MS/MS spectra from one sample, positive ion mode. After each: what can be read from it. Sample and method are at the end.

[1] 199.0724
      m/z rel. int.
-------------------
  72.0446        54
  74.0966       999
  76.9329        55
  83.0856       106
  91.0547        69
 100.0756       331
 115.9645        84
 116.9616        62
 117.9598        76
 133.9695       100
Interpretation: Ion formula probably C11H12NaO2+. This ion alone may not settle the call. Some main peaks are unassigned, so the spectrum may be mixed. Eluted at 2.6 min.

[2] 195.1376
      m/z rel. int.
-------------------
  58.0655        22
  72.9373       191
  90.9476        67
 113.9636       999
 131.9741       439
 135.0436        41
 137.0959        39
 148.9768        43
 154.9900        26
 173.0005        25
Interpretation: Likely formula C12H18O2 ([M+H]+, ion C12H19O2+). Some main peaks are unassigned, so the spectrum may be mixed. Eluted at 2.2 min.

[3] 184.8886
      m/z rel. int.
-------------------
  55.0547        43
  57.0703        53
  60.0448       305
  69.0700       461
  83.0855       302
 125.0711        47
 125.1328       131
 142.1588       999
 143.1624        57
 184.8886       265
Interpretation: Not annotated. Eluted at 5.8 min.

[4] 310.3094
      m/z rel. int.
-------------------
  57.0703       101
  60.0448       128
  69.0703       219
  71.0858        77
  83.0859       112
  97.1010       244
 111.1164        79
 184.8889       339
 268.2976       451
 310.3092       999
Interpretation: Ion formula C20H40NO+; adduct and structure open. Eluted at 5.9 min.
Structure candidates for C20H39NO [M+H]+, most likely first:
- N-[(Z)-octadec-9-enyl]acetamide, CCCCCCCCC=CCCCCCCCCNC(C)=O, p=0.30
- not listed, p=0.70
Fragment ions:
- 310.3092 = C20H40NO+ precursor
- 111.1164 = C8H15+
- 97.1010 = C7H13+
- 83.0859 = C6H11+
- 71.0858 = C5H11+
- 69.0703 = C5H9+
- 60.0448 = C2H6NO+
- 57.0703 = C4H9+

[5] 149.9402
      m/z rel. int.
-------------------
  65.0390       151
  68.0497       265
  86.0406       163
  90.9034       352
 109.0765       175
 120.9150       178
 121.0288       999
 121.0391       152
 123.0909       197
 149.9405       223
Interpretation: No annotation. Eluted at 2.6 min.

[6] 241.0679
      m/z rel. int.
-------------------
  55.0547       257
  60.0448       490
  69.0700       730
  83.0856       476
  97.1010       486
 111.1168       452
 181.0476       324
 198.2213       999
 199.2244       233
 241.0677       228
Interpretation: Ion formula C9H14NaO6+; adduct and structure open. Eluted at 5.8 min.
Fragment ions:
- 241.0677 = C9H14NaO6+ precursor
- 181.0476 = C7H10NaO4+ (loss of C2H4O2)
- 83.0856 = C6H11+
- 69.0700 = C5H9+
- 55.0547 = C4H7+

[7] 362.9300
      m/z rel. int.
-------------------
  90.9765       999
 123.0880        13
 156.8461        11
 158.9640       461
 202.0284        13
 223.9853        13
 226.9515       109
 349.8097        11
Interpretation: Probably not a sample metabolite as such: salt cluster ion, C2H9O10SNa6+. Eluted at 5.8 min.

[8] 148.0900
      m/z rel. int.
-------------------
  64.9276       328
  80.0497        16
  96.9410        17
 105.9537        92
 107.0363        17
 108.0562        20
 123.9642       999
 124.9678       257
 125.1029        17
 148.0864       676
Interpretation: Likely inorganic or metal-containing ion. Eluted at 5.7 min.

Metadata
Mass spectrometer: Q Exactive
Method: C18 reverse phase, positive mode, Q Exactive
Run type: blank
Study: ONR Primary - Stool
